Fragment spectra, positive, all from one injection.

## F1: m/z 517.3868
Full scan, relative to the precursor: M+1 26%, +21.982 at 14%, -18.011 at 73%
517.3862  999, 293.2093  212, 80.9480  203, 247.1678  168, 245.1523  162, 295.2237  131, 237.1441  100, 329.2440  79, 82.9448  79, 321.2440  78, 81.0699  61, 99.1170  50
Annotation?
By mass alone: 99.1170 C7H15+, 81.0699 C6H9+. No formula scored well. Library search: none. Eluted at 17.0 min. Energy setting: 32.

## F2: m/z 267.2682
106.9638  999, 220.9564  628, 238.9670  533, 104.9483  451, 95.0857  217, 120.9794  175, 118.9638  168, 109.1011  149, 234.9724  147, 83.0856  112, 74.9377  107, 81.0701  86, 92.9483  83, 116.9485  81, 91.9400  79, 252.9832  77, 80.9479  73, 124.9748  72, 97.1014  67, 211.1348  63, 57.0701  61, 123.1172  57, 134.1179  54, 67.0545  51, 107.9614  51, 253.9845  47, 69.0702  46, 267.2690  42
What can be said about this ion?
Tentative composition C18H35O+. Some main peaks are unassigned, so the spectrum may be mixed. The spectrum may be mixed. Eluted at 17.0 min. Energy setting: 32.

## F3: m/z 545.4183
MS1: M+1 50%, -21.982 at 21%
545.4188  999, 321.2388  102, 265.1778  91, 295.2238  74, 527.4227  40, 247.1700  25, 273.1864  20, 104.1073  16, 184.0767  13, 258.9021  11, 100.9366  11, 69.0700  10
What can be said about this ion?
By mass alone: 104.1073 C5H14NO+, 69.0700 C5H9+. Possible markers: 104.1073 (choline). No formula scored well. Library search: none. Eluted at 17.1 min. Energy setting: 32.

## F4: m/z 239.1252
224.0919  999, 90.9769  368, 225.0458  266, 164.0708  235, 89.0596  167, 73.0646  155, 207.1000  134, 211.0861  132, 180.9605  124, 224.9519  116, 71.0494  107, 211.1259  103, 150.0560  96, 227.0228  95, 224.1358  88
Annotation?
By mass alone: 89.0596 C4H9O2+, 73.0646 C4H9O+, 71.0494 C4H7O+. Possible markers: 89.0596 (polyethylene glycol unit). No formula scored well. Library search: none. The spectrum may be mixed. Eluted at 17.1 min. Energy setting: 32.

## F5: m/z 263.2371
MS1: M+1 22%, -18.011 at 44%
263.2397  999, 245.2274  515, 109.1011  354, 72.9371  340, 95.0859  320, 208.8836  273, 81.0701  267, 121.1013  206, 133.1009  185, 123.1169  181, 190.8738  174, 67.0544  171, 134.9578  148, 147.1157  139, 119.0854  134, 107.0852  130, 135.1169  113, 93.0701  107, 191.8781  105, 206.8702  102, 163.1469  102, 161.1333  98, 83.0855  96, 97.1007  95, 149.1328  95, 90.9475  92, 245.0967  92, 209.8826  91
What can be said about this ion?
Losses from the precursor: H2O to 245.2274. By mass alone: 149.1328 C11H17+, 135.1169 C10H15+, 133.1009 C10H13+, 123.1169 C9H15+, 121.1013 C9H13+, 119.0854 C9H11+, 109.1011 C8H13+, 107.0852 C8H11+, 95.0859 C7H11+, 93.0701 C7H9+, 83.0855 C6H11+, 81.0701 C6H9+, 67.0544 C5H7+. No formula scored well. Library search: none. Eluted at 17.1 min. Energy setting: 32.

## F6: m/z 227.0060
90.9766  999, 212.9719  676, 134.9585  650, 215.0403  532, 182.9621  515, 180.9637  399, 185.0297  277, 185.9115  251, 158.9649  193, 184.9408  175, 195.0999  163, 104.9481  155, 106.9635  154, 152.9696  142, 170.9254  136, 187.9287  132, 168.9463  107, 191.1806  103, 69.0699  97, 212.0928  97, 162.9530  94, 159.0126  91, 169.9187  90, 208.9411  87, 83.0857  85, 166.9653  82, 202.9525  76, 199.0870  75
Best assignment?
Reads as inorganic or metal-containing ion. (p = 0.80) The spectrum may be mixed. Eluted at 17.1 min. Energy setting: 32.

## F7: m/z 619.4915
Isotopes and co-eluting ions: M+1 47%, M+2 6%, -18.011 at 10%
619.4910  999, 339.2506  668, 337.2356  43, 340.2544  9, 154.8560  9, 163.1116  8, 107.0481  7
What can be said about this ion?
Tentative composition C36H68NaO6+. (p = 0.61). Eluted at 17.1 min. Energy setting: 32.
Peak formulas, by exact mass: 619.4910: C36H68NaO6+ (precursor); 339.2506: C18H36NaO4+; 337.2356: C18H34NaO4+

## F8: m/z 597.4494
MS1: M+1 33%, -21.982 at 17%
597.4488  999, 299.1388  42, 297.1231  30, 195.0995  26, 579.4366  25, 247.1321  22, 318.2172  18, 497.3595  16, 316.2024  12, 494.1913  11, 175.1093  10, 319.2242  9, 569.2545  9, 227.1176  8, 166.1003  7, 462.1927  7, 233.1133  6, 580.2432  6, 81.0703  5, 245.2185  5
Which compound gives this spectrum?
Tentative composition C36H62NaO5+. This ion alone may not settle the call. Eluted at 17.1 min. Energy setting: 32.

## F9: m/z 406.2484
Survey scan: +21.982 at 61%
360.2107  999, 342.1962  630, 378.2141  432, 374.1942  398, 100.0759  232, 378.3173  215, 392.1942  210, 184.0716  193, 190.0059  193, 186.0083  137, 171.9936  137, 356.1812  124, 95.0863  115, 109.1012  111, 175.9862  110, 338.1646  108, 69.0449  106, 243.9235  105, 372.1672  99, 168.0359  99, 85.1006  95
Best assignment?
By mass alone: 109.1012 C8H13+, 100.0759 C5H10NO+, 69.0449 C3H5N2+. No formula scored well. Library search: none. Eluted at 17.1 min. Energy setting: 32.

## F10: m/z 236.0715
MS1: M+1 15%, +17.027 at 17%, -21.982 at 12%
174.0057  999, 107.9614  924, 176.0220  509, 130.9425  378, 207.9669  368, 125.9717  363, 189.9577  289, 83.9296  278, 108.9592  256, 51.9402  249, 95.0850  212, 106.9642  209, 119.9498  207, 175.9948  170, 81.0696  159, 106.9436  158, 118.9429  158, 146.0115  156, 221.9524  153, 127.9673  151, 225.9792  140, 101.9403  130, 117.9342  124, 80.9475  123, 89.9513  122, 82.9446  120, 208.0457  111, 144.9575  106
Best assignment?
By mass alone: 81.0696 C6H9+. No formula scored well. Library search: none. Eluted at 17.1 min. Energy setting: 32.

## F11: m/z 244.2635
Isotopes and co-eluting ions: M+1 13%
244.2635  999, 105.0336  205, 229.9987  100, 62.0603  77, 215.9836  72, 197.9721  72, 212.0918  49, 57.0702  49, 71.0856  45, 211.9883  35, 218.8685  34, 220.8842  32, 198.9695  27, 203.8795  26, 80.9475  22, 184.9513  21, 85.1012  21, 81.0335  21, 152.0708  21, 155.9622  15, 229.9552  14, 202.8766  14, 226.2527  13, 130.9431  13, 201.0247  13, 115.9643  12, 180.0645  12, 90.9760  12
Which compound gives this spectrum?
C15H34NO+; most likely C15H33NO as [M+H]+. No structure assigned. Eluted at 17.1 min. Energy setting: 32.

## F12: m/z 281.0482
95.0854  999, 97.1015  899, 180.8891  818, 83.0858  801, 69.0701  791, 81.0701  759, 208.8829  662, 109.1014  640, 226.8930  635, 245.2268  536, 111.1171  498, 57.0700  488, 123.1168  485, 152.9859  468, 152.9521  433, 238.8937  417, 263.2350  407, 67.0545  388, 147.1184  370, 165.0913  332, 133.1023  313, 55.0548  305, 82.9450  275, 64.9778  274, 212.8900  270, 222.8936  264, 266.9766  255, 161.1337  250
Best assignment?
Reads as inorganic or metal-containing ion. This scan alone may not settle the call. (p = 0.78) The spectrum may be mixed. Eluted at 17.1 min. Energy setting: 32.

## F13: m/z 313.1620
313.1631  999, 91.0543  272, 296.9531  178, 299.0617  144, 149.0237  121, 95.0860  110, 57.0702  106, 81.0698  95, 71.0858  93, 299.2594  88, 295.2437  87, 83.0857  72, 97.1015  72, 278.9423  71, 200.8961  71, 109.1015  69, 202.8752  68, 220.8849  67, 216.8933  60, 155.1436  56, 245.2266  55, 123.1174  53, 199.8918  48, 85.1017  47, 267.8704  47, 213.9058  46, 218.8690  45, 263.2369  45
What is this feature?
Tentative composition C14H26NaO6+. This spectrum alone may not be enough to confirm it. The spectrum may be mixed. Eluted at 17.1 min. Energy setting: 32.

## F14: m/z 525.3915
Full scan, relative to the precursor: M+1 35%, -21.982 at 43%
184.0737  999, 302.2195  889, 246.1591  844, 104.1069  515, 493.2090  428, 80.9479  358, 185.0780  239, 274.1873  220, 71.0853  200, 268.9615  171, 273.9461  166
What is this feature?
By mass alone: 104.1069 C5H14NO+, 71.0853 C5H11+. Possible markers: 104.1069 (choline). No formula scored well. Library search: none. Eluted at 17.1 min. Energy setting: 32.

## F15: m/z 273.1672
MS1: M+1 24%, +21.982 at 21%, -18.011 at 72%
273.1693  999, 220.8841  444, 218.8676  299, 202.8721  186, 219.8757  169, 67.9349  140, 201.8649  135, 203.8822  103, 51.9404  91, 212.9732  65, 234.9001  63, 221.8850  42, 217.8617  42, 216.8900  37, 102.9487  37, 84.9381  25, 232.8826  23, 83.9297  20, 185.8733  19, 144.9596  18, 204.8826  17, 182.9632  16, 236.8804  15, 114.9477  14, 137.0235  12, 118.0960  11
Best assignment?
Reads as inorganic or metal-containing ion. (p = 0.80). Eluted at 17.1 min. Energy setting: 32.

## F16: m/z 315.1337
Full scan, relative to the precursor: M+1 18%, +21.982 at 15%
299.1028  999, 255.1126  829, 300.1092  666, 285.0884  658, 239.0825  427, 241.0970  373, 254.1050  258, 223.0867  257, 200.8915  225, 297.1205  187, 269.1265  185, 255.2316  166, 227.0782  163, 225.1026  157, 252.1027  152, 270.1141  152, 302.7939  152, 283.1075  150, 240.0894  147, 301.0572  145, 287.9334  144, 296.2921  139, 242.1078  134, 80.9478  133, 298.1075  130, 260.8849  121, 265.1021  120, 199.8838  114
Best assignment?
Losses from the precursor: NH3 to 298.1075, CH4O to 283.1075, C2H4O2 to 255.1126. No formula scored well. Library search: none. Eluted at 17.1 min. Energy setting: 32.

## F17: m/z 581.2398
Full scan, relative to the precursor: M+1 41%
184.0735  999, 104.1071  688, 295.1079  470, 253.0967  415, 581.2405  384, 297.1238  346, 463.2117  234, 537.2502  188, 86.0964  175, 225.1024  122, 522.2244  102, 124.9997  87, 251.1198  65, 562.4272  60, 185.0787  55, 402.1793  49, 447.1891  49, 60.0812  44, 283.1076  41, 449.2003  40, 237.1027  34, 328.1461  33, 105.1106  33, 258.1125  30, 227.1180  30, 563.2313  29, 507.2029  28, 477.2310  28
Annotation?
Losses from the precursor: CO2 to 537.2502. By mass alone: 104.1071 C5H14NO+, 86.0964 C5H12N+. Possible markers: 104.1071 (choline). No formula scored well. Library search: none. Eluted at 17.1 min. Energy setting: 32.

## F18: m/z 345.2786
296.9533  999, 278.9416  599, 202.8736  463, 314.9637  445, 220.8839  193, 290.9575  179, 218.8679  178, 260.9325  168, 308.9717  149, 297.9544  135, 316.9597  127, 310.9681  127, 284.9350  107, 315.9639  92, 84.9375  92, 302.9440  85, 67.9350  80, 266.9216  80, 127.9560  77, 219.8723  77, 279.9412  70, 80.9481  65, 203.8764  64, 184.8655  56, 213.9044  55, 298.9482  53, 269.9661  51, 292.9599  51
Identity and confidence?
The ion is C23H37O2+. This scan alone may not settle the call. Some main peaks are unassigned, so the spectrum may be mixed. The spectrum may be mixed. Eluted at 17.1 min. Energy setting: 32.

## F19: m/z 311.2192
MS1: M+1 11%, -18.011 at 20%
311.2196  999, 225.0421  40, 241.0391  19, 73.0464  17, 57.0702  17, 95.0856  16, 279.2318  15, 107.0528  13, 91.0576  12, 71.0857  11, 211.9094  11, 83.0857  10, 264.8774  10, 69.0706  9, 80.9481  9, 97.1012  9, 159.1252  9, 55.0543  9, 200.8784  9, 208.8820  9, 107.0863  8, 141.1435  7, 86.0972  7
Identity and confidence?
Reads as siloxane background ion. (p = 0.95). Eluted at 17.1 min. Energy setting: 32.

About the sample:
Source: Homo sapiens
Acquired on: Thermo Q Exactive HF-X Orbitrap
Preparation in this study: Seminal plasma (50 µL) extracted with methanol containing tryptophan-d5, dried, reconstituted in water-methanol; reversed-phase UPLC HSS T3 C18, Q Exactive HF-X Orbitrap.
Run details: material: NIST SRM 1950 blood plasma; run type: standard; chromatography: Reversed phase; Acquity UPLC HSS T3 C18 (100 x 2.1mm, 1.8um)
Study: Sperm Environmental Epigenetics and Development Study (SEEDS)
